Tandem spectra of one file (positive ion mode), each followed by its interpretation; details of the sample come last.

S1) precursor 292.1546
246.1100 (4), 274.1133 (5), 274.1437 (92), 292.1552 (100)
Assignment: C16H22NO4+; most likely C16H21NO4 as [M+H]+. No structure assigned. A better scan would help confirm this. (p = 0.71). Eluted at 4.0 min.
Fragment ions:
292.1552 = precursor
274.1437 = C16H20NO3+ (loss of H2O)

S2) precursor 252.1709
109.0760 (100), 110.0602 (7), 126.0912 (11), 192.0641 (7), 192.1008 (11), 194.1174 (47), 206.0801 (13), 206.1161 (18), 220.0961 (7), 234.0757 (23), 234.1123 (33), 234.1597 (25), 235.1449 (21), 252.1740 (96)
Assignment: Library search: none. No confident formula. Precursor loses NH3 to 235.1449, H2O to 234.1597. Low-mass fragments fit 126.0912 C7H12NO+, 110.0602 C6H8NO+, 109.0760 C6H9N2+. Eluted at 4.0 min.

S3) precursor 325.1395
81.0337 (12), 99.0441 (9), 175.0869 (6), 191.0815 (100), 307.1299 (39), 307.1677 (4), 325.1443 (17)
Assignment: Likely Quinoxalinedione + 2Methyl +, Cc1cc2[nH]c(=O)c(=O)n(CC(O)C(O)C(O)CO)c2cc1C or a close isomer (C15H20N2O6, [M+H]+). (p = 0.75). Eluted at 3.8 min.
Chance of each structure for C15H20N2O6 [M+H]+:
Quinoxalinedione + 2Methyl +, Cc1cc2[nH]c(=O)c(=O)n(CC(O)C(O)C(O)CO)c2cc1C 0.26
not listed 0.74
Fragment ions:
191.0815 = C10H11N2O2+ (loss of C5H10O4)
175.0869 = C10H11N2O+ (loss of C5H10O5)
99.0441 = C5H7O2+
81.0337 = C5H5O+

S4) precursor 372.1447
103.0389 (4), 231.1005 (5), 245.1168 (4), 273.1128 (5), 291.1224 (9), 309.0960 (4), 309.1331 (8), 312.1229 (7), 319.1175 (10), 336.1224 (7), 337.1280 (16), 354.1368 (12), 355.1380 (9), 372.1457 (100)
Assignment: C20H22NO6+; most likely C20H21NO6 as [M+H]+. No structure assigned. A better scan would help confirm this. (p = 0.77). Eluted at 3.8 min.
Fragment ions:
372.1457 = precursor
336.1224 = C20H18NO4+ (loss of 2 H2O)
319.1175 = C17H19O6+ (loss of C3H3N)
312.1229 = C18H18NO4+ (loss of C2H4O2)
291.1224 = C16H19O5+ (loss of C4H3NO)
273.1128 = C16H17O4+ (loss of C4H5NO2)
245.1168 = C15H17O3+ (loss of C5H5NO3)
231.1005 = C14H15O3+ (loss of C6H7NO3)
103.0389 = C4H7O3+

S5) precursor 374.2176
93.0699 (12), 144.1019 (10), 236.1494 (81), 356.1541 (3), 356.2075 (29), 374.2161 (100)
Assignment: Tentatively the lipid LDGTS 8:2;O (C18H31NO7, [M+H]+). (p = 0.54). Eluted at 3.7 min.
Fragment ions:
374.2161 = precursor
356.2075 = C18H30NO6+ (loss of H2O)
236.1494 = C10H22NO5+ (loss of C8H10O2)
144.1019 = C7H14NO2+
93.0699 = C7H9+

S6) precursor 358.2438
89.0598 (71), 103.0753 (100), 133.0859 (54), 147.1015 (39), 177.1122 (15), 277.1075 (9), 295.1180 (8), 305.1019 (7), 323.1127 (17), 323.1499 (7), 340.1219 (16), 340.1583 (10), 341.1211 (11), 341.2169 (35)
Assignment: [M+NH4]+ of C15H32O8; a weak lead is COCCOCCOCCOCCOCCOCCOCCO or something close to it. Class: Organooxygen compounds. (p = 0.51). Eluted at 4.0 min.
Chance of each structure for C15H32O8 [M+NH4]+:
COCCOCCOCCOCCOCCOCCOCCO 0.40
not listed 0.60
Fragment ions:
341.2169 = C15H33O8+ (loss of NH3)
177.1122 = C8H17O4+ (loss of C7H19NO4)
147.1015 = C7H15O3+
103.0753 = C5H11O2+
89.0598 = C4H9O2+

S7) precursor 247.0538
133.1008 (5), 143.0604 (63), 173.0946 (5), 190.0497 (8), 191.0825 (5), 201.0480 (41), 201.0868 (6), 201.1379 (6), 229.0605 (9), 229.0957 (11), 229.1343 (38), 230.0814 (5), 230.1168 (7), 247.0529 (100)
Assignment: Tentatively Dihydrocamalexic acid, O=C(O)C1CSC(c2c[nH]c3ccccc23)=N1 (C12H10N2O2S, [M+H]+). Class: Carboxylic acids and derivatives. (p = 0.56). Eluted at 4.1 min.
Chance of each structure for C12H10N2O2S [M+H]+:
Dihydrocamalexic acid, O=C(O)C1CSC(c2c[nH]c3ccccc23)=N1 0.56
O=C(O)C1CSC(c2cccc3[nH]ccc23)=N1 0.03
not listed 0.41
Fragment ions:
247.0529 = precursor
201.0480 = C11H9N2S+ (loss of CH2O2)
143.0604 = C9H7N2+ (loss of C3H4O2S)

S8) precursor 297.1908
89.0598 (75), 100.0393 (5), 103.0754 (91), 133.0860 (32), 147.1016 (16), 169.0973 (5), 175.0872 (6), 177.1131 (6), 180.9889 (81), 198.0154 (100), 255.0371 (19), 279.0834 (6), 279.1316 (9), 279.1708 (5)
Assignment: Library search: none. No confident formula. Low-mass fragments fit 147.1016 C7H15O3+, 103.0754 C5H11O2+, 89.0598 C4H9O2+. Possible markers: 89.0598 (polyethylene glycol unit). Eluted at 3.7 min.

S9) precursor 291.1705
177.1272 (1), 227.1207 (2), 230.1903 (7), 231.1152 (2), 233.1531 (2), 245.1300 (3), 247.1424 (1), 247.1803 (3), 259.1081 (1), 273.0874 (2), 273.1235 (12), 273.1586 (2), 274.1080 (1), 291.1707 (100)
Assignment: The ion is C16H23N2O3+. This ion alone may not settle the call. Eluted at 3.8 min.

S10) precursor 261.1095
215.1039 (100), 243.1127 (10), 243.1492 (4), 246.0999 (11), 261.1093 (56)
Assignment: Tentative composition C13H18NaO4+. This ion alone may not settle the call. (p = 0.72). Eluted at 3.9 min.
Fragment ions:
261.1093 = precursor
215.1039 = C12H16NaO2+ (loss of CH2O2)

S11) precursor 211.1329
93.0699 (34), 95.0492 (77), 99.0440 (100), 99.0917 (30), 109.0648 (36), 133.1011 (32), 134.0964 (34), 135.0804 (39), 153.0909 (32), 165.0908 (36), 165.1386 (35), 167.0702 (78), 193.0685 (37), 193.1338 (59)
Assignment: C12H19O3+; most likely C12H18O3 as [M+H]+. No structure assigned. (p = 0.85). Eluted at 3.7 min.
Chance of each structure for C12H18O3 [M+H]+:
Jasmonic acid, CCC=CCC1C(=O)CCC1CC(=O)O 0.16
[(2E,5Z,7E)-9-hydroxy-7-methylnona-2,5,7-trienyl] acetate, CC(=O)OCC=CCC=CC(C)=CCO 0.05
(3,7-dimethyl-8-oxoocta-2,5-dienyl) acetate, CC(=O)OCC=C(C)CC=CC(C)C=O 0.04
not listed 0.75
Fragment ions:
167.0702 = C9H11O3+ (loss of C3H8)
165.0908 = C10H13O2+ (loss of C2H6O)
153.0909 = C9H13O2+ (loss of C3H6O)
135.0804 = C9H11O+ (loss of C3H8O2)
109.0648 = C7H9O+ (loss of C5H10O2)
99.0440 = C5H7O2+ (loss of C7H12O)
95.0492 = C6H7O+ (loss of C6H12O2)
93.0699 = C7H9+ (loss of C5H10O3)

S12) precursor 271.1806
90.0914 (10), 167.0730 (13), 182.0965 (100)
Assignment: [M+H]+ of C17H22N2O, probably Doxylamine, CN(C)CCOC(C)(c1ccccc1)c1ccccn1. Class: Benzene and substituted derivatives. (p = 0.87). Eluted at 3.6 min.
Chance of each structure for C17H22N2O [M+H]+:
Doxylamine, CN(C)CCOC(C)(c1ccccc1)c1ccccn1 0.87
not listed 0.13
Fragment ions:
182.0965 = C13H12N+ (loss of C4H11NO)
167.0730 = C12H9N+•
90.0914 = C4H12NO+ (loss of C13H11N)

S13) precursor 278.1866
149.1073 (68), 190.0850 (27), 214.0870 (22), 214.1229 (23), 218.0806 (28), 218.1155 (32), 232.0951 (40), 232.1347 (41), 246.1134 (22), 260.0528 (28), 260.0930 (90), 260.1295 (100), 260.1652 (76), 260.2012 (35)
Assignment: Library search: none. No confident formula. Low-mass fragments fit 149.1073 C9H13N2+. Eluted at 4.2 min.

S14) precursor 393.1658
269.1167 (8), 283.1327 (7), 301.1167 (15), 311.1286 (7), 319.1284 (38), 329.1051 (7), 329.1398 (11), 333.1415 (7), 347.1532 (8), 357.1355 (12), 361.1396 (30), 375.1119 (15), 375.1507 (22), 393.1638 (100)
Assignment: Tentative composition C19H25N2O7+. A better scan would help confirm this. (p = 0.77). Eluted at 3.9 min.
Fragment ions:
393.1638 = precursor
361.1396 = C18H21N2O6+ (loss of CH4O)
319.1284 = C16H19N2O5+ (loss of C3H6O2)
283.1327 = C18H19O3+ (loss of CH6N2O4)
269.1167 = C17H17O3+ (loss of C2H8N2O4)

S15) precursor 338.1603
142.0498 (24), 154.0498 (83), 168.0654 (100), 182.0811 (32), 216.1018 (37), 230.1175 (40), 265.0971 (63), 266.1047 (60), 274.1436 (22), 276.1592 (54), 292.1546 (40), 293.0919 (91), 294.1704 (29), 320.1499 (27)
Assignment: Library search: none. No confident formula. Precursor loses H2O to 320.1499, CO2 to 294.1704, CH2O2 to 292.1546, CH2O2 + H2O to 274.1436. Low-mass fragments fit 168.0654 C8H10NO3+, 154.0498 C7H8NO3+, 142.0498 C6H8NO3+. Eluted at 4.1 min.

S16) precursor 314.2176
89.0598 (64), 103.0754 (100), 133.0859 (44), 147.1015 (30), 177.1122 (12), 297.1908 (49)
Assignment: [M+NH4]+ of C13H28O7, probably hexaethylene glycol monomethyl ether, COCCOCCOCCOCCOCCOCCO. Class: Organooxygen compounds. (p = 0.80). Eluted at 3.7 min.
Chance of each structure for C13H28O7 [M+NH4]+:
hexaethylene glycol monomethyl ether, COCCOCCOCCOCCOCCOCCO 0.80
not listed 0.20
Fragment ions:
297.1908 = C13H29O7+ (loss of NH3)
147.1015 = C7H15O3+ (loss of C6H17NO4)
103.0754 = C5H11O2+
89.0598 = C4H9O2+

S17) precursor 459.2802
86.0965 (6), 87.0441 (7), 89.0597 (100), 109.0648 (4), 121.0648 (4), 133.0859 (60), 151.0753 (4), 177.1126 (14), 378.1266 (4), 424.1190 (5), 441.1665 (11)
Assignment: [M+H]+ of C20H42O11, probably decaethylene glycol, OCCOCCOCCOCCOCCOCCOCCOCCOCCOCCO. Class: Organooxygen compounds. (p = 0.85). Eluted at 4.1 min.
Chance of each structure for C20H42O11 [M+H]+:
decaethylene glycol, OCCOCCOCCOCCOCCOCCOCCOCCOCCOCCO 0.85
not listed 0.15
Fragment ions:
177.1126 = C8H17O4+
151.0753 = C9H11O2+
121.0648 = C8H9O+
109.0648 = C7H9O+
89.0597 = C4H9O2+
87.0441 = C4H7O2+

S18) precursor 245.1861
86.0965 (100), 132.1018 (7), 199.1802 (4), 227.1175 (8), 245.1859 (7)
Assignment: C12H25N2O3+; most likely C12H24N2O3 as [M+H]+. No structure assigned. Class: Carboxylic acids and derivatives. A better scan would help confirm this. (p = 0.92). Eluted at 3.6 min.
Chance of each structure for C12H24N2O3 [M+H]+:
Leucylleucine, CC(C)CC(N)C(=O)NC(CC(C)C)C(=O)O 0.20
H-Leu-Ile-OH, CCC(C)C(NC(=O)C(N)CC(C)C)C(=O)O 0.09
not listed 0.71
Fragment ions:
245.1859 = precursor
199.1802 = C11H23N2O+ (loss of CH2O2)
132.1018 = C6H14NO2+ (loss of C6H11NO)
86.0965 = C5H12N+ (loss of C7H13NO3)

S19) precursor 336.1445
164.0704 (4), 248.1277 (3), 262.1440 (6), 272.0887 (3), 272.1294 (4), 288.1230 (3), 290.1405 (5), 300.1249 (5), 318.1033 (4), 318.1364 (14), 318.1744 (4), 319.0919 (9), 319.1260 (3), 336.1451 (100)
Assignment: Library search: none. No confident formula. Precursor loses C2H2O3 to 262.1440. Eluted at 3.8 min.

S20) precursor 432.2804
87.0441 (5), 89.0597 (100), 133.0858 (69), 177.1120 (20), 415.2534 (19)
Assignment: [M+NH4]+ of C18H38O10, probably Nonaethylene glycol, OCCOCCOCCOCCOCCOCCOCCOCCOCCO. Class: Organooxygen compounds. (p = 0.88). Eluted at 3.9 min.
Chance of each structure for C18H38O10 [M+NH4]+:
Nonaethylene glycol, OCCOCCOCCOCCOCCOCCOCCOCCOCCO 0.88
not listed 0.12
Fragment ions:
415.2534 = C18H39O10+ (loss of NH3)
177.1120 = C8H17O4+
89.0597 = C4H9O2+
87.0441 = C4H7O2+

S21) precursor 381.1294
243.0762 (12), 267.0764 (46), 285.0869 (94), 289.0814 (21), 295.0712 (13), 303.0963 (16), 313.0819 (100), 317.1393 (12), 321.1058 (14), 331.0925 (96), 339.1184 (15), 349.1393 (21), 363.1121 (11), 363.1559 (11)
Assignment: C17H21N2O8+; most likely C17H20N2O8 as [M+H]+. No structure assigned. (p = 0.87). Eluted at 4.1 min.
Fragment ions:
339.1184 = C15H19N2O7+ (loss of C2H2O)
331.0925 = C16H15N2O6+ (loss of CH6O2)
313.0819 = C16H13N2O5+ (loss of CH8O3)
295.0712 = C16H11N2O4+ (loss of CH10O4)
289.0814 = C14H13N2O5+ (loss of C3H8O3)
285.0869 = C15H13N2O4+ (loss of C2H8O4)
267.0764 = C15H11N2O3+ (loss of C2H10O5)
243.0762 = C13H11N2O3+ (loss of C4H10O5)

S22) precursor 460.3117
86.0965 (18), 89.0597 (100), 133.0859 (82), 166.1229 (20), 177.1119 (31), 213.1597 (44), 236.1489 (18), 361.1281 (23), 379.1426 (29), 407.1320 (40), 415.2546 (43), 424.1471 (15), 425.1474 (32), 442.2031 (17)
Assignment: Tentative composition C20H46NO10+. A better scan would help confirm this. (p = 0.89). Eluted at 3.9 min.
Fragment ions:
415.2546 = C18H39O10+ (loss of C2H7N)
236.1489 = C10H22NO5+
177.1119 = C8H17O4+
166.1229 = C10H16NO+
89.0597 = C4H9O2+

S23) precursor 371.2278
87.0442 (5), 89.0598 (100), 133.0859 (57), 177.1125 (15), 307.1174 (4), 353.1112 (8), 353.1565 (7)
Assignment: Tentatively Octaethylene glycol, OCCOCCOCCOCCOCCOCCOCCOCCO (C16H34O9, [M+H]+). (p = 0.63). Eluted at 3.6 min.
Chance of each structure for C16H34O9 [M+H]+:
Octaethylene glycol, OCCOCCOCCOCCOCCOCCOCCOCCO 0.63
not listed 0.37
Fragment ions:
177.1125 = C8H17O4+ (loss of C8H18O5)
89.0598 = C4H9O2+
87.0442 = C4H7O2+

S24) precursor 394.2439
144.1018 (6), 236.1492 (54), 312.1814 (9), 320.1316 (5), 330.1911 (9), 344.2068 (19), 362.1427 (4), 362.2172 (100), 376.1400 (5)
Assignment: C18H36NO8+; most likely C18H35NO8 as [M+H]+. No structure assigned. (p = 0.74). Eluted at 3.8 min.
Fragment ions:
362.2172 = C17H32NO7+ (loss of CH4O)
344.2068 = C17H30NO6+ (loss of CH6O2)
330.1911 = C16H28NO6+ (loss of C2H8O2)
312.1814 = C16H26NO5+ (loss of C2H10O3)
236.1492 = C10H22NO5+ (loss of C8H14O3)
144.1018 = C7H14NO2+

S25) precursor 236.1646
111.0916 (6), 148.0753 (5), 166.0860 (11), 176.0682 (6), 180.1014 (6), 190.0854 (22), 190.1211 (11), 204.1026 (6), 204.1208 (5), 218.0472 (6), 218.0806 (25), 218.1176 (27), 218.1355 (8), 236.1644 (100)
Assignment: Tentative composition C14H22NO2+. Eluted at 3.7 min.

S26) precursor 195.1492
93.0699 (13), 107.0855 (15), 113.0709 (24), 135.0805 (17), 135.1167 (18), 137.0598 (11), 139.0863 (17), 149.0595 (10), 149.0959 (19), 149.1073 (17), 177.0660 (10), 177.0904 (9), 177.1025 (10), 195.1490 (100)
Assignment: Tentative composition C11H19N2O+. (p = 0.59). Eluted at 3.9 min.
Fragment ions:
195.1490 = precursor
149.1073 = C9H13N2+ (loss of C2H6O)
149.0959 = C10H13O+ (loss of CH6N2)
139.0863 = C7H11N2O+ (loss of C4H8)
135.1167 = C10H15+ (loss of CH4N2O)
135.0805 = C9H11O+ (loss of C2H8N2)
113.0709 = C5H9N2O+ (loss of C6H10)
107.0855 = C8H11+ (loss of C3H8N2O)
93.0699 = C7H9+ (loss of C4H10N2O)

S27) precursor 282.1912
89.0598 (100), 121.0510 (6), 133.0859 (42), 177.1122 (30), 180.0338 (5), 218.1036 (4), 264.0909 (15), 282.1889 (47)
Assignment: Tentative composition C12H28NO6+. A better scan would help confirm this. (p = 0.85). Eluted at 3.6 min.
Fragment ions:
282.1889 = precursor
177.1122 = C8H17O4+ (loss of C4H11NO2)
89.0598 = C4H9O2+ (loss of C8H19NO4)

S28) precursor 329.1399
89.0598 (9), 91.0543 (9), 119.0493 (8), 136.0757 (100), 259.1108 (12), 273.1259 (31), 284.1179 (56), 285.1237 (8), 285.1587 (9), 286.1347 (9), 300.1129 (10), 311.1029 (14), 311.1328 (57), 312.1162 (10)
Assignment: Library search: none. No confident formula. Precursor loses CH3NO to 284.1179. Low-mass fragments fit 136.0757 C8H10NO+, 91.0543 C7H7+, 89.0598 C4H9O2+. Possible markers: 136.0757 (tyrosine immonium). Eluted at 4.0 min.

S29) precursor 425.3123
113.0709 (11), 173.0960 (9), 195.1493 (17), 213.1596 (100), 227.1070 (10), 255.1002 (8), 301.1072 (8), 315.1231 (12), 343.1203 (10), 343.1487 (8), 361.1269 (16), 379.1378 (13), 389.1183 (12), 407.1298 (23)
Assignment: Tentative composition C22H41N4O4+. (p = 0.82). Eluted at 3.9 min.
Fragment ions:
227.1070 = C15H15O2+ (loss of C7H26N4O2)
213.1596 = C11H21N2O2+
195.1493 = C11H19N2O+
173.0960 = C12H13O+
113.0709 = C5H9N2O+

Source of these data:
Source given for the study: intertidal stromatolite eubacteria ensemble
MS platform: Q Exactive
This injection: site: S3; method: C18 reverse phase, positive ESI, Q Exactive; material: pool water (dissolved organic matter); setting: stromatolite barrage pool
Data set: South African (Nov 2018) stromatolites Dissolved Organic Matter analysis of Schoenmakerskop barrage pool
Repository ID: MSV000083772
